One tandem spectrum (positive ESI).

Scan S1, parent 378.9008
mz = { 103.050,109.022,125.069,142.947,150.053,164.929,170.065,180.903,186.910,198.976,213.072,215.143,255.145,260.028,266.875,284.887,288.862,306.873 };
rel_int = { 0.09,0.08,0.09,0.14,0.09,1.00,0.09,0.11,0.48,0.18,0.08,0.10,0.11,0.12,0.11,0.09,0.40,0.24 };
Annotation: Not annotated. Elutes at 0.3 min.

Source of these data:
Source given for the study: Homo sapiens
Mass spectrometer: maXis
Preparation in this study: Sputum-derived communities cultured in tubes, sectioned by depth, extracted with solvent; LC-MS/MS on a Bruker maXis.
Sample metadata: material: sputum culture section
Dataset: 3D WinCF Tubes
